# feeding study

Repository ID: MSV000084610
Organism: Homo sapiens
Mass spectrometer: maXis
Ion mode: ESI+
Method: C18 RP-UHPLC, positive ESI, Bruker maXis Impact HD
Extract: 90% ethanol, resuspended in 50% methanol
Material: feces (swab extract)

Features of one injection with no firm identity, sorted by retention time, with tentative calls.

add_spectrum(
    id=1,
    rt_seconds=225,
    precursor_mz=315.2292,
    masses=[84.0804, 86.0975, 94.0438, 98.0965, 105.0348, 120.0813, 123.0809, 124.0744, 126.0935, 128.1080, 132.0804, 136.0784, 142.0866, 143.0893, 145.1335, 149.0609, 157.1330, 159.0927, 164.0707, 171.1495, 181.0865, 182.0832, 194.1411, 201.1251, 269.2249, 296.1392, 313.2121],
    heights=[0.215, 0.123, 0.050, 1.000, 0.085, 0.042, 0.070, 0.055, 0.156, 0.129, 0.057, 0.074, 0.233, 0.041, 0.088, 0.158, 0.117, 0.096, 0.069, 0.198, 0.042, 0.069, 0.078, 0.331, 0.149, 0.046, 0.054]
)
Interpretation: Best ion formula, uncertain: C16H31N2O4+.
Peak formulas, by exact mass: 269.2249: C15H29N2O2+ (CH2O2 lost) | 171.1495: C9H19N2O+ | 164.0707: C9H10NO2+ | 159.0927: C10H11N2+ | 157.1330: C8H17N2O+ | 149.0609: C9H9O2+ | 145.1335: C7H17N2O+ | 142.0866: C7H12NO2+ | 132.0804: C9H10N+ | 128.1080: C7H14NO+ | 124.0744: C7H10NO+ | 120.0813: C8H10N+ | 105.0348: C7H5O+ | 98.0965: C6H12N+ | 86.0975: C5H12N+ | 84.0804: C5H10N+

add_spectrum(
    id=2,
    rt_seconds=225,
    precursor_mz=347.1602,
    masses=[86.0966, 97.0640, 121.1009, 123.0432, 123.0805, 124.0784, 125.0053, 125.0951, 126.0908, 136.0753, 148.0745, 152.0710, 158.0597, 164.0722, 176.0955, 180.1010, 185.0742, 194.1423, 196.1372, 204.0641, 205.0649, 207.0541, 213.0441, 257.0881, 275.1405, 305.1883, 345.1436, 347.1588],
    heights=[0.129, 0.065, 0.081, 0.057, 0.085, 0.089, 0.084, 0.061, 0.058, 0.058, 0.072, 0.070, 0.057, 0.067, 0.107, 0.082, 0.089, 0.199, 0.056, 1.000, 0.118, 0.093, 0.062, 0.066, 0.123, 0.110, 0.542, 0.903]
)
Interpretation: Formula candidates: C19H21F2N2O2+ 0.73. Top candidate: [M+H]+ of C19H20F2N2O2. If C19H21F2N2O2+: peaks explained: 257.0881 C15H11F2N2+, 213.0441 C12H6FN2O+, 207.0541 C10H8FN2O2+, 204.0641 C12H8F2N+, 180.1010 C10H14NO2+, 164.0722 C9H10NO2+, 152.0710 C8H10NO2+, 148.0745 C9H10NO+, 126.0908 C7H12NO+, 125.0951 C8H13O+, 124.0784 C4H11FNO2+, 97.0640 C6H9O+, 86.0966 C5H12N+.

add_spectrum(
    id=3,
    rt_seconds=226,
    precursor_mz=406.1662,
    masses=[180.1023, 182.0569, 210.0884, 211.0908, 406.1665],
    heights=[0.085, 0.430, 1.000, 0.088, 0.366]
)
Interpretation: Best ion formula, uncertain: C19H25ClN5O3+.

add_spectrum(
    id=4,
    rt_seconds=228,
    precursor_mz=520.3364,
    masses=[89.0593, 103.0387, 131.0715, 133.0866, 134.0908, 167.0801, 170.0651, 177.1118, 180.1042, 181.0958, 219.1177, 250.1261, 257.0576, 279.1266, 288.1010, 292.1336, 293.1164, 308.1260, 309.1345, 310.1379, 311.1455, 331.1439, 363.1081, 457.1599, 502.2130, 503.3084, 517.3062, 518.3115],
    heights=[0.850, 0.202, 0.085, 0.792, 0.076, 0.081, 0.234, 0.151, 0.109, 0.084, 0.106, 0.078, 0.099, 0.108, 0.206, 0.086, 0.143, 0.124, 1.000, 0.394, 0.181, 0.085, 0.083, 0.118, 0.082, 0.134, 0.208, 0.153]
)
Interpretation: Best ion formula, uncertain: C22H50NO12+.

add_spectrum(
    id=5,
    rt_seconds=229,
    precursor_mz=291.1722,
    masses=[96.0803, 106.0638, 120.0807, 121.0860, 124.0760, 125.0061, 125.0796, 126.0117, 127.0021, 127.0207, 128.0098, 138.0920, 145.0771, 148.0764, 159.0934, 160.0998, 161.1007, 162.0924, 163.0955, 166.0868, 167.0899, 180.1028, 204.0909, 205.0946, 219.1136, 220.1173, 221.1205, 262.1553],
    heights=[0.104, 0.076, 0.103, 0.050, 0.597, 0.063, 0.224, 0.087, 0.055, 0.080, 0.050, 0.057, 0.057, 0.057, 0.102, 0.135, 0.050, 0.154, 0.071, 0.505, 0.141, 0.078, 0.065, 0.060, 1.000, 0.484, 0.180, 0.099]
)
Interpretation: Formula candidates: C16H23N2O3+ 0.27.

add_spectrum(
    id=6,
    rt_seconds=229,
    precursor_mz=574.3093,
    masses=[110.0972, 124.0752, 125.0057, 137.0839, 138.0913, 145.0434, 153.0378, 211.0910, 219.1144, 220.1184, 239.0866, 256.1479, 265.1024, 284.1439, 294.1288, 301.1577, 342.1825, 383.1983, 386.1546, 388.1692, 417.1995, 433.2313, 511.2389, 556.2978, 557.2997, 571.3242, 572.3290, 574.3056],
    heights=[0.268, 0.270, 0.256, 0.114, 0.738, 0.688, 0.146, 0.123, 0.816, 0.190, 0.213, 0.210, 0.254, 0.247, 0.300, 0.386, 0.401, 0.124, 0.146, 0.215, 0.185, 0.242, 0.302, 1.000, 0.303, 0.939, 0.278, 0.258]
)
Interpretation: C29H44N5O5S+; most likely C29H43N5O5S as [M+H]+. No structure assigned.
Peak formulas, by exact mass: 574.3056: precursor | 556.2978: C29H42N5O4S+ (H2O lost) | 511.2389: C27H35N4O4S+ (C2H9NO lost) | 386.1546: C20H24N3O3S+ | 256.1479: C12H22N3OS+ | 211.0910: C10H15N2OS+ | 153.0378: C8H9OS+ | 145.0434: C5H9N2OS+ | 138.0913: C8H12NO+ | 125.0057: C6H5OS+ | 124.0752: C7H10NO+ | 110.0972: C7H12N+

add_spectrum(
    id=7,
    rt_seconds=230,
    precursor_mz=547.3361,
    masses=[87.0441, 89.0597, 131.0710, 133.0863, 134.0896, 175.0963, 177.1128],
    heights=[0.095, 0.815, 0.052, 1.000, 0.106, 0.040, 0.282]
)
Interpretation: [M+H]+ of C24H50O13, probably dodecaethylene glycol, OCCOCCOCCOCCOCCOCCOCCOCCOCCOCCOCCOCCO. Likely class: Organooxygen compounds.
Peak formulas, by exact mass: 177.1128: C8H17O4+ from *CCOCCOCCOCCO | 175.0963: C8H15O4+ | 133.0863: C6H13O3+ from *CCOCCOCCO | 131.0710: C6H11O3+ | 89.0597: C4H9O2+ from *CCOCCO | 87.0441: C4H7O2+
Candidates for C24H50O13 [M+H]+, with the chance of each: dodecaethylene glycol, OCCOCCOCCOCCOCCOCCOCCOCCOCCOCCOCCOCCO (0.81) | something else (0.19)

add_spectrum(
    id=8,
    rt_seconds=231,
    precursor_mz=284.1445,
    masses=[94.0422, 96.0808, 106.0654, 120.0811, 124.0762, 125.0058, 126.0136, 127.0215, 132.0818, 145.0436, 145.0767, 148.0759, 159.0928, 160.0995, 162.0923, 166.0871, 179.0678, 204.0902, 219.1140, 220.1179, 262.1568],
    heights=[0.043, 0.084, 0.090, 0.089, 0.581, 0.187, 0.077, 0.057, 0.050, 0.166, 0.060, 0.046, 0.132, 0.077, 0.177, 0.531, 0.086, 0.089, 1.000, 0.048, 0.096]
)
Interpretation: Formula candidates: C13H22N3O2S+ 0.14.

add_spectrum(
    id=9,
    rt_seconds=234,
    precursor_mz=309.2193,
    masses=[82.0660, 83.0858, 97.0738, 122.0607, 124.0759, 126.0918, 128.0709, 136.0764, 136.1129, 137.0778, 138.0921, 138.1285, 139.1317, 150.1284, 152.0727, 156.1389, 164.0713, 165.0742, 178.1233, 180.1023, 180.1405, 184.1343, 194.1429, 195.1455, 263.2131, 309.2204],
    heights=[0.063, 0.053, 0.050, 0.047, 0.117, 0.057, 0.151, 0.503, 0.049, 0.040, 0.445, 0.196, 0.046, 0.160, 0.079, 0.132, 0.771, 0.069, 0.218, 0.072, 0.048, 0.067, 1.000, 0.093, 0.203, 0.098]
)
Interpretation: C17H29N2O3+; most likely C17H28N2O3 as [M+H]+. No structure assigned.
Peak formulas, by exact mass: 309.2204: precursor | 263.2131: C16H27N2O+ (CH2O2 lost) | 184.1343: C10H18NO2+ | 180.1023: C10H14NO2+ | 178.1233: C11H16NO+ | 164.0713: C9H10NO2+ | 156.1389: C9H18NO+ | 150.1284: C10H16N+ | 138.1285: C9H16N+ | 138.0921: C8H12NO+ | 136.1129: C9H14N+ | 136.0764: C8H10NO+ | 128.0709: C6H10NO2+ | 126.0918: C7H12NO+ | 124.0759: C7H10NO+ | 122.0607: C7H8NO+ | 83.0858: C6H11+ | 82.0660: C5H8N+

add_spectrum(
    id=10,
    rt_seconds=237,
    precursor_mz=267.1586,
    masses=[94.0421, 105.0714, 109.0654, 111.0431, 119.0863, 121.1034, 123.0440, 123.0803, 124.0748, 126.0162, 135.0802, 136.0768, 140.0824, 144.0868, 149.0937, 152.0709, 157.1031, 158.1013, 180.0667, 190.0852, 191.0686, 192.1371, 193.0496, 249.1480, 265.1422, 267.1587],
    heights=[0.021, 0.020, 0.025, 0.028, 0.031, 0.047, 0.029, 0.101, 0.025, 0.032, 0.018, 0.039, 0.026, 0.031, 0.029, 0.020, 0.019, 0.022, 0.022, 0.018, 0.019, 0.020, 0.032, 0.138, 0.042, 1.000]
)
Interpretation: Best ion formula, uncertain: C15H23O4+.
Peak formulas, by exact mass: 267.1587: precursor | 249.1480: C15H21O3+ (H2O lost) | 135.0802: C9H11O+ | 119.0863: C9H11+ | 111.0431: C6H7O2+ | 109.0654: C7H9O+ | 105.0714: C8H9+

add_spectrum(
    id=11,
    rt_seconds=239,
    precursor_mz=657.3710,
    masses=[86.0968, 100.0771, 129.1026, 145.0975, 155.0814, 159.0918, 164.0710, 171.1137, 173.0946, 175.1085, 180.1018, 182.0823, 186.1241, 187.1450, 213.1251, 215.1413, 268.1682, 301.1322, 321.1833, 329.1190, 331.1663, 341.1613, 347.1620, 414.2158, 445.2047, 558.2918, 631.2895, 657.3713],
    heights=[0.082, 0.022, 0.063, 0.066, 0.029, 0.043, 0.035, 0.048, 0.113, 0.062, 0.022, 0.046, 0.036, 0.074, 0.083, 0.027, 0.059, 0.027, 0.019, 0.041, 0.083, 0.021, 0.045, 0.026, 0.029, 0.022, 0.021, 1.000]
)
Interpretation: Fragments with one fitting formula: 86.0968 C5H12N+. Possible markers: 86.0968 (leucine or isoleucine immonium).

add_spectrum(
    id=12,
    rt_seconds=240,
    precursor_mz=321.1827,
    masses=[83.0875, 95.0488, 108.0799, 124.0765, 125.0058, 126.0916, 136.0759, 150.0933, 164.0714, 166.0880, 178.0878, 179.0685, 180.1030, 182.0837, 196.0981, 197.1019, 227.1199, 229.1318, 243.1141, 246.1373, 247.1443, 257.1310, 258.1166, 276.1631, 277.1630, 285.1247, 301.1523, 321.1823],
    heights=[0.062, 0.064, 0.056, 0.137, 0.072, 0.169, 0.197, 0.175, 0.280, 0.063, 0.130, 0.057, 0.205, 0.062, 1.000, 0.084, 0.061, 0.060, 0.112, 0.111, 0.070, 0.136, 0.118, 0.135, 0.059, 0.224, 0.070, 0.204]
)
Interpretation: Best ion formula, uncertain: C17H25N2O4+. The call may need more than this one scan.
Peak formulas, by exact mass: 321.1823: precursor | 257.1310: C15H17N2O2+ (C2H8O2 lost) | 247.1443: C14H19N2O2+ (C3H6O2 lost) | 243.1141: C14H15N2O2+ (C3H10O2 lost) | 229.1318: C14H17N2O+ (C3H8O3 lost) | 227.1199: C14H15N2O+ (C3H10O3 lost) | 196.0981: C10H14NO3+ | 180.1030: C10H14NO2+ | 179.0685: C10H11O3+ | 178.0878: C10H12NO2+ | 166.0880: C9H12NO2+ | 164.0714: C9H10NO2+ | 136.0759: C8H10NO+ | 126.0916: C7H12NO+ | 124.0765: C7H10NO+ | 108.0799: C7H10N+ | 95.0488: C6H7O+

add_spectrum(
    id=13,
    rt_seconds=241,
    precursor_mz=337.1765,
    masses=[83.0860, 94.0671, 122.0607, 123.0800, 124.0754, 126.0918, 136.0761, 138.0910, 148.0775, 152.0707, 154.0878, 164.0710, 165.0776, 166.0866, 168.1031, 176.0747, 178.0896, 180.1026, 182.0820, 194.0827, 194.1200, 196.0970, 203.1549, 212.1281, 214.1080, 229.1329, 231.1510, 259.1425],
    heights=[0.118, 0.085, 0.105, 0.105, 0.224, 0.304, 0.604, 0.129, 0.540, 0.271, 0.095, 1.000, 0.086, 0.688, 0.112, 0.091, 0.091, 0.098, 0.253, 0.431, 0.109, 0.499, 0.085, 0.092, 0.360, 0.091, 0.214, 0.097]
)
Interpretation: Best ion formula, uncertain: C17H25N2O5+.
Peak formulas, by exact mass: 259.1425: C15H19N2O2+ (C2H6O3 lost) | 231.1510: C14H19N2O+ | 229.1329: C14H17N2O+ | 214.1080: C10H16NO4+ | 212.1281: C11H18NO3+ | 203.1549: C13H19N2+ | 196.0970: C10H14NO3+ | 194.0827: C10H12NO3+ | 182.0820: C9H12NO3+ | 180.1026: C10H14NO2+ | 168.1031: C9H14NO2+ | 166.0866: C9H12NO2+ | 164.0710: C9H10NO2+ | 154.0878: C8H12NO2+ | 152.0707: C8H10NO2+ | 148.0775: C9H10NO+ | 138.0910: C8H12NO+ | 136.0761: C8H10NO+ | 126.0918: C7H12NO+ | 124.0754: C7H10NO+ | 122.0607: C7H8NO+ | 83.0860: C6H11+

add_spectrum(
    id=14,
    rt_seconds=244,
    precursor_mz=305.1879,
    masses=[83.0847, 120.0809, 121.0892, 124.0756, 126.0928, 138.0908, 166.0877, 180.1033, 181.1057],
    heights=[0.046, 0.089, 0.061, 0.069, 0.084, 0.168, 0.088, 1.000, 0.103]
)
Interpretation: The ion is C17H25N2O3+. A better scan would help confirm this.
Peak formulas, by exact mass: 180.1033: C10H14NO2+ | 166.0877: C9H12NO2+ | 138.0908: C8H12NO+ | 126.0928: C7H12NO+ | 124.0756: C7H10NO+ | 120.0809: C8H10N+ | 83.0847: C6H11+

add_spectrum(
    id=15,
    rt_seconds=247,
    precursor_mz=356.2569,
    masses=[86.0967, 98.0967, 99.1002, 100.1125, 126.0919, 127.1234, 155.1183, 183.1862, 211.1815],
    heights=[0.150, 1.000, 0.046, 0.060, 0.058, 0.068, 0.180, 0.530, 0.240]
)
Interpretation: Best ion formula, uncertain: C18H34N3O4+.
Peak formulas, by exact mass: 211.1815: C12H23N2O+ | 183.1862: C11H23N2+ | 155.1183: C8H15N2O+ | 127.1234: C7H15N2+ | 126.0919: C7H12NO+ | 100.1125: C6H14N+ | 98.0967: C6H12N+ | 86.0967: C5H12N+

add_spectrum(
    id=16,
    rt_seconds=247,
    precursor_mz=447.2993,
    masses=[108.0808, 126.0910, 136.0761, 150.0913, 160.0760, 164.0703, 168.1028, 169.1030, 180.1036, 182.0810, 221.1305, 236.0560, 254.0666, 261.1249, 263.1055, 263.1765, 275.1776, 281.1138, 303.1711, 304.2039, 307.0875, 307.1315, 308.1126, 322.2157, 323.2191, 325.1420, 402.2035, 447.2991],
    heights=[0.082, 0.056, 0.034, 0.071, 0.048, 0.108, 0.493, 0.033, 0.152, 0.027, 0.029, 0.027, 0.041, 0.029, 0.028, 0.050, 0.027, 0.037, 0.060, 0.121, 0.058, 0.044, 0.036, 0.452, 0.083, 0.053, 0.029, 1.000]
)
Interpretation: Best ion formula, uncertain: C24H39N4O4+. A better scan would help confirm this.
Peak formulas, by exact mass: 447.2991: precursor | 263.1765: C15H23N2O2+ | 263.1055: C13H15N2O4+ | 261.1249: C14H17N2O3+ | 182.0810: C9H12NO3+ | 180.1036: C10H14NO2+ | 169.1030: C13H13+ | 168.1028: C9H14NO2+ | 164.0703: C9H10NO2+ | 160.0760: C10H10NO+ | 150.0913: C9H12NO+ | 136.0761: C8H10NO+ | 126.0910: C7H12NO+ | 108.0808: C7H10N+

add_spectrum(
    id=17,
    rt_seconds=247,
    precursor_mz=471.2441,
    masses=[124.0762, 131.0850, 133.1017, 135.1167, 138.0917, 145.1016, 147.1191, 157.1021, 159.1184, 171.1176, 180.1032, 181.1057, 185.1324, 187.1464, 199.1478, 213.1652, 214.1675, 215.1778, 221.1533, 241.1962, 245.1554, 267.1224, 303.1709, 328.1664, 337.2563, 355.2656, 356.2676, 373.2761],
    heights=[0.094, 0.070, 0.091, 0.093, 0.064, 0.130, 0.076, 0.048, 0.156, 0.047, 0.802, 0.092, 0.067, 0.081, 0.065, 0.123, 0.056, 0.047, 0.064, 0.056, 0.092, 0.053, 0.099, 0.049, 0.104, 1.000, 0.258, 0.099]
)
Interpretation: C24H39O7S+; most likely C24H38O7S as [M+H]+. No structure assigned. Likely class: Steroids and steroid derivatives.
Peak formulas, by exact mass: 373.2761: C24H37O3+ (H2O4S lost) | 355.2656: C21H39O2S+ | 303.1709: C22H23O+ | 267.1224: C14H19O5+ | 221.1533: C14H21O2+ | 215.1778: C16H23+ | 199.1478: C15H19+ | 187.1464: C14H19+ | 185.1324: C14H17+ | 171.1176: C13H15+ | 157.1021: C12H13+ | 147.1191: C8H19S+ | 145.1016: C11H13+ | 135.1167: C10H15+ | 133.1017: C10H13+ | 131.0850: C10H11+

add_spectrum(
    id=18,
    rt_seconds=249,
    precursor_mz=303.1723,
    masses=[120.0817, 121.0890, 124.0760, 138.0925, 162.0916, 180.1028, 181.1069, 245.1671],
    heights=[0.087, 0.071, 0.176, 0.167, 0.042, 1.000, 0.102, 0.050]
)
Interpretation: Best ion formula, uncertain: C17H23N2O3+.
Peak formulas, by exact mass: 245.1671: C15H21N2O+ (C2H2O2 lost) | 180.1028: C10H14NO2+ | 162.0916: C10H12NO+ | 138.0925: C8H12NO+ | 124.0760: C7H10NO+ | 120.0817: C8H10N+

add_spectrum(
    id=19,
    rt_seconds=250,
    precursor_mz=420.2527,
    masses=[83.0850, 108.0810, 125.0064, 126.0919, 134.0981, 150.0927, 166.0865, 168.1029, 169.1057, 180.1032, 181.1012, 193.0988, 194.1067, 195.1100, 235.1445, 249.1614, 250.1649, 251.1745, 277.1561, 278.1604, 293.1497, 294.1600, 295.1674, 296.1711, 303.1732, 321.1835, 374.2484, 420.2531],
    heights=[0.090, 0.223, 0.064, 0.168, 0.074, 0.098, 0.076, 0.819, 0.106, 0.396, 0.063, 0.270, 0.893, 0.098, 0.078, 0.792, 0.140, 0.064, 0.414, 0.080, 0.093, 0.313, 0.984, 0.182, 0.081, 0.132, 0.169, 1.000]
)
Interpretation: Best ion formula, uncertain: C22H34N3O5+.
Peak formulas, by exact mass: 420.2531: precursor | 293.1497: C15H21N2O4+ | 251.1745: C14H23N2O2+ | 235.1445: C13H19N2O2+ | 181.1012: C14H13+ | 180.1032: C10H14NO2+ | 168.1029: C9H14NO2+ | 166.0865: C9H12NO2+ | 150.0927: C9H12NO+ | 134.0981: C9H12N+ | 126.0919: C7H12NO+ | 108.0810: C7H10N+ | 83.0850: C6H11+
